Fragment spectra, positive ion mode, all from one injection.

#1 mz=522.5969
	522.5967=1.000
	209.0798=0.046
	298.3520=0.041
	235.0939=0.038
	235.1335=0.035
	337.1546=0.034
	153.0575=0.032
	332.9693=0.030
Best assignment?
Ion formula probably C36H76N+. Retention 12.0 min.

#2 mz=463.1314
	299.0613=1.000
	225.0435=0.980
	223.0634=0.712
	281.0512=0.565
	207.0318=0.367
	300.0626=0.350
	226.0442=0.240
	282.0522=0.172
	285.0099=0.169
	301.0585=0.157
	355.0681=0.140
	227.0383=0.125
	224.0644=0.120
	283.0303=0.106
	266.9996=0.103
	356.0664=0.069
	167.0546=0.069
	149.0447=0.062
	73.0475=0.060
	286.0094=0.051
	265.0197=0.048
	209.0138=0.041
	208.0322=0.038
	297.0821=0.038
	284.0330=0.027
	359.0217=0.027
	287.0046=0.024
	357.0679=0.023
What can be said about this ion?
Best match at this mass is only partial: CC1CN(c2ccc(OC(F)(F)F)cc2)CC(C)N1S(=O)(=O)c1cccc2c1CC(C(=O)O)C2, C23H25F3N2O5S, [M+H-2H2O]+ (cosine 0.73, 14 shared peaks). No formula scored well. Retention 8.0 min.

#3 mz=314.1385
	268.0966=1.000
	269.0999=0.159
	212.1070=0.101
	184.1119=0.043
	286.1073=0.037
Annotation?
[M+H]+ of C18H19NO4, probably Coumarin 314, CCOC(=O)c1cc2cc3c4c(c2oc1=O)CCCN4CCC3. Class: Coumarins and derivatives. Retention 5.9 min.
Chance of each structure for C18H19NO4 [M+H]+: Coumarin 314, CCOC(=O)c1cc2cc3c4c(c2oc1=O)CCCN4CCC3, p=0.89 | not listed, p=0.11
Assigned peaks: 184.1119 = C13H14N+ (loss of C5H6O4) | 212.1070 = C14H14NO+ (loss of C4H6O3) | 268.0966 = C16H14NO3+ (loss of C2H6O)

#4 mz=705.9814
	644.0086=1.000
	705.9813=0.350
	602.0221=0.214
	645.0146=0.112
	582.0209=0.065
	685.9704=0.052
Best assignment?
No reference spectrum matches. No formula scored well. Retention 1.7 min.

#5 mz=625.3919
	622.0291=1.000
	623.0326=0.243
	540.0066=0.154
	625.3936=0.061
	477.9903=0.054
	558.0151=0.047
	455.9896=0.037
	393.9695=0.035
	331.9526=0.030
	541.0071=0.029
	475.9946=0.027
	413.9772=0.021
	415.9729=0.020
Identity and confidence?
Ion formula probably C34H57O10+. This spectrum alone may not be enough to confirm it. Some main peaks are unassigned, so the spectrum may be mixed. Retention 7.0 min.

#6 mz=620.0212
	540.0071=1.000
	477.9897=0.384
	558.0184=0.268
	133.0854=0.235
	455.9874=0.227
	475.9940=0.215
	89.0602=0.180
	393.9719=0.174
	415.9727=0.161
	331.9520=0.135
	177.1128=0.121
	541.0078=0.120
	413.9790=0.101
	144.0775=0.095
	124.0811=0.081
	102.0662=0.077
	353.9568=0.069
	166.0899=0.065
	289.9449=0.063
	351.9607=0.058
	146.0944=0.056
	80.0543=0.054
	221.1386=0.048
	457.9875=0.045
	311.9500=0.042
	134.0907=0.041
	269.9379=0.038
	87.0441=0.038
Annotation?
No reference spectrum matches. No formula scored well. Small ions: 102.0662 C3H8N3O+, 89.0602 C4H9O2+. Retention 5.3 min.

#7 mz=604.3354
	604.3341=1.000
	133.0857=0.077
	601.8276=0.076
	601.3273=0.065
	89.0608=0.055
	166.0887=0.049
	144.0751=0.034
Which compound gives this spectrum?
Ion formula probably C27H50N5O8S+. A better scan would help confirm this. Retention 4.5 min.

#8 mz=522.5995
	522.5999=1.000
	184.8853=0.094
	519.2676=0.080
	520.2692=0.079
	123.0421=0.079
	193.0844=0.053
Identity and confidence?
Ion formula probably C36H76N+. A better scan would help confirm this. Retention 9.0 min.

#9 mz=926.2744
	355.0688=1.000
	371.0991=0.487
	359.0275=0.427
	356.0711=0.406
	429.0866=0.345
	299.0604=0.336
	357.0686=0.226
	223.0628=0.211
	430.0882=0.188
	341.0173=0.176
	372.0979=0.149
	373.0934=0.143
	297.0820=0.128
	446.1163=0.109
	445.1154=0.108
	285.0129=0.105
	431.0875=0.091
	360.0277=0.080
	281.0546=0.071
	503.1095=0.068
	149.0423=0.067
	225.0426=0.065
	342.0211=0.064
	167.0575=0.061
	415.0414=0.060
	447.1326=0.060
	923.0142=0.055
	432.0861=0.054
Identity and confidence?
Reads as siloxane background ion. Retention 11.1 min.

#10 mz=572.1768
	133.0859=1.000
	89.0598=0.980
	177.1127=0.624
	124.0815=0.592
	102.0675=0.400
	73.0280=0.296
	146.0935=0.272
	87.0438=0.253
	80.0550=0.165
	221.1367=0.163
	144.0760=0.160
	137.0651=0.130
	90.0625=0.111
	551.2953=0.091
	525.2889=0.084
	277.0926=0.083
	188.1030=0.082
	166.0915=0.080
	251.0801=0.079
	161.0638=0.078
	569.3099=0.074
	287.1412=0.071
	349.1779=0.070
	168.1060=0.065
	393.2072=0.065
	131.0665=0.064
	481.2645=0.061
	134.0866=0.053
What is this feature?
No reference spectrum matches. No formula scored well. Small ions: 133.0859 C6H13O3+, 89.0598 C4H9O2+, 87.0438 C4H7O2+, 73.0280 C3H5O2+. Retention 5.3 min.

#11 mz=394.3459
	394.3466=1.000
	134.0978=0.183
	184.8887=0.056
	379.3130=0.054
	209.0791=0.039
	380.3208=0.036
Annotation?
Composition C28H44N+; not identified further. A better scan would help confirm this. Retention 10.1 min.

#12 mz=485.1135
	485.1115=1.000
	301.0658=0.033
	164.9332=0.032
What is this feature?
Reads as siloxane background ion. A better scan would help confirm this. Retention 8.0 min.

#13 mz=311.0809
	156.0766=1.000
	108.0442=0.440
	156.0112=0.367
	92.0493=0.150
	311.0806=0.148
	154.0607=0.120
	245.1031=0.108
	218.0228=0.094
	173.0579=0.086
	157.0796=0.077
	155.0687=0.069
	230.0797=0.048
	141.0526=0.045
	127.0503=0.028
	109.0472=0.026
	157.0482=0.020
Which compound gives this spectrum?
[M+H]+ of C12H14N4O4S, probably Sulfadimethoxine, COc1cc(NS(=O)(=O)c2ccc(N)cc2)nc(OC)n1. Class: Benzene and substituted derivatives. Retention 4.4 min.
Chance of each structure for C12H14N4O4S [M+H]+: Sulfadimethoxine, COc1cc(NS(=O)(=O)c2ccc(N)cc2)nc(OC)n1, p=0.79 | sulphamoprine, COc1cc(OC)nc(NS(=O)(=O)c2ccc(N)cc2)n1, p=0.09 | Sulfadoxine, COc1ncnc(NS(=O)(=O)c2ccc(N)cc2)c1OC, p=0.05 | not listed, p=0.07
Assigned peaks: 92.0493 = C6H6N+ (*c1ccc(N)cc1) | 108.0442 = C6H6NO+ | 154.0607 = C6H8N3O2+ (*Nc1cc(OC)nc(OC)n1) | 156.0112 = C6H6NO2S+ (*S(=O)(=O)c1ccc(N)cc1) | 156.0766 = C6H10N3O2+ (*Nc1cc(OC)nc(OC)n1) | 218.0228 = C6H8N3O4S+ (*S(=O)(=O)Nc1cc(OC)nc(OC)n1) | 245.1031 = C12H13N4O2+ (loss of H2O2S) | 311.0806 = C12H15N4O4S+ (precursor)

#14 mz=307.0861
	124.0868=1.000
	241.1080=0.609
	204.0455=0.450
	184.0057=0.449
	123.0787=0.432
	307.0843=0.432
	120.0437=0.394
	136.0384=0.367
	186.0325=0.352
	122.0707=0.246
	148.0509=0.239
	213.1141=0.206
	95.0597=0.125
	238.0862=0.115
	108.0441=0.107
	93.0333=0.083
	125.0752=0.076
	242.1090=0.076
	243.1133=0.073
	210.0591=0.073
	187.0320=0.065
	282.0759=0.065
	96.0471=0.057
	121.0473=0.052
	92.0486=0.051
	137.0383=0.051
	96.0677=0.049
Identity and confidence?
[M+H]+ of C13H14N4O3S, probably Cc1cc(C)nc(NS(=O)(=O)c2ccc(NC=O)cc2)n1. Class: Benzene and substituted derivatives. Retention 3.5 min.
Chance of each structure for C13H14N4O3S [M+H]+: Cc1cc(C)nc(NS(=O)(=O)c2ccc(NC=O)cc2)n1, p=0.71 | not listed, p=0.29
Assigned peaks: 92.0486 = C6H6N+ | 93.0333 = C6H5O+ | 95.0597 = C5H7N2+ | 108.0441 = C6H6NO+ (loss of C7H9N3O2S) | 120.0437 = C7H6NO+ (*c1ccc(NC=O)cc1) | 122.0707 = C6H8N3+ (*Nc1nc(C)cc(C)n1) | 123.0787 = C6H9N3+• | 124.0868 = C6H10N3+ (*Nc1nc(C)cc(C)n1) | 148.0509 = C7H6N3O+ (loss of C6H9NO2S) | 184.0057 = C7H6NO3S+ (*S(=O)(=O)c1ccc(NC=O)cc1) | 186.0325 = C6H8N3O2S+ (*S(=O)(=O)Nc1nc(C)cc(C)n1) | 187.0320 = C10H7N2S+ (loss of C3H8N2O3) | 204.0455 = C9H8N4S+• | 210.0591 = C10H12NO2S+ (loss of C3H3N3O) | 213.1141 = C12H13N4+ (loss of CH2O3S) | 241.1080 = C13H13N4O+ (loss of H2O2S) | 307.0843 = C13H15N4O3S+ (precursor)

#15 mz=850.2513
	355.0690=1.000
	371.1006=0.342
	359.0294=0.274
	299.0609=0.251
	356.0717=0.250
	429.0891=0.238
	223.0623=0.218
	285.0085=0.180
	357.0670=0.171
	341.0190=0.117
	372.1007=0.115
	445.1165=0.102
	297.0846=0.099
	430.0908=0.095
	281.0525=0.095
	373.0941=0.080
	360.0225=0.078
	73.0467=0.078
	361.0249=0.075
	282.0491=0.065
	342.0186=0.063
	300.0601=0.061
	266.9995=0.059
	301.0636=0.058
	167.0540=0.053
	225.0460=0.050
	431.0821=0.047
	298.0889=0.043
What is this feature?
Reads as siloxane background ion. Retention 10.6 min.

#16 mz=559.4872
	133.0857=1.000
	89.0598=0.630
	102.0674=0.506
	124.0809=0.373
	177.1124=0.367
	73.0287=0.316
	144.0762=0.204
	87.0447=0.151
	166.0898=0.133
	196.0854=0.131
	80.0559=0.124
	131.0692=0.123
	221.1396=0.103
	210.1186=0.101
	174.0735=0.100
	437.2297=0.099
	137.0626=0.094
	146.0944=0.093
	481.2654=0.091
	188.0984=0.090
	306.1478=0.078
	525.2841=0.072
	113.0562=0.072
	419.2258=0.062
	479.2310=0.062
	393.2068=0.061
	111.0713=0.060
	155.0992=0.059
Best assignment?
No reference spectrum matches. No formula scored well. Small ions: 144.0762 C5H10N3O2+, 89.0598 C4H9O2+, 87.0447 C4H7O2+, 73.0287 C3H5O2+. Retention 5.3 min.

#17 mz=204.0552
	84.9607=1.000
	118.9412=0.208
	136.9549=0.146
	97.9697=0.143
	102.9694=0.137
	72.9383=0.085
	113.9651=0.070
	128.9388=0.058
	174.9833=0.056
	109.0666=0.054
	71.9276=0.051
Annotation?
Reads as inorganic or metal-containing ion. Retention 0.1 min.

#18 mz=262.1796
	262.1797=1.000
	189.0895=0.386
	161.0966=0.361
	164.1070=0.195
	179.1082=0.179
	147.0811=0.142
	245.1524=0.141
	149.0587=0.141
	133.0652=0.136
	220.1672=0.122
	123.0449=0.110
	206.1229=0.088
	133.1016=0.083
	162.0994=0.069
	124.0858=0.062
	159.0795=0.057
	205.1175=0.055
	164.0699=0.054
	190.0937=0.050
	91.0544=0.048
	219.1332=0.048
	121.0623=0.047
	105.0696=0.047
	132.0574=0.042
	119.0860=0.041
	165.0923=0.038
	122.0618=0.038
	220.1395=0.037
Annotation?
Composition C16H24NO2+; not identified further. A better scan would help confirm this. Retention 12.2 min.
Assigned peaks: 91.0544 = C7H7+ (loss of C9H17NO2) | 105.0696 = C8H9+ (loss of C8H15NO2) | 119.0860 = C9H11+ (loss of C7H13NO2) | 123.0449 = C7H7O2+ (loss of C9H17N) | 132.0574 = C9H8O+• | 133.0652 = C9H9O+ (loss of C7H15NO) | 133.1016 = C10H13+ (loss of C6H11NO2) | 147.0811 = C10H11O+ (loss of C6H13NO) | 159.0795 = C11H11O+ (loss of C5H13NO) | 161.0966 = C11H13O+ (loss of C5H11NO) | 164.0699 = C9H10NO2+ (loss of C7H14) | 164.1070 = C10H14NO+ (loss of C6H10O) | 245.1524 = C16H21O2+ (loss of NH3) | 262.1797 = C16H24NO2+ (precursor)

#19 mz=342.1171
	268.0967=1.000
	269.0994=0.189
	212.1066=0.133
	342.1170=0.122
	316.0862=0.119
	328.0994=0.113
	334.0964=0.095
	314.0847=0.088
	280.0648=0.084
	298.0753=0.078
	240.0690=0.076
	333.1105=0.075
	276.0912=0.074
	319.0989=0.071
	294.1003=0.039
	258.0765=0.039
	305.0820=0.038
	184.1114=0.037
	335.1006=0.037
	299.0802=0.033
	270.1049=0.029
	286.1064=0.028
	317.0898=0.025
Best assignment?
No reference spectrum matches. Candidate ion formulas, none certain: C19H20NO3S+, score 0.19. Retention 6.0 min.

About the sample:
Instrument: maXis
Preparation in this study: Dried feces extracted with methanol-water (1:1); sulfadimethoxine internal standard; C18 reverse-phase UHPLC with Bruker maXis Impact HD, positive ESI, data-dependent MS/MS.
Sample: run type: standard; material: standard mix; method: C18 positive ESI maXis
Data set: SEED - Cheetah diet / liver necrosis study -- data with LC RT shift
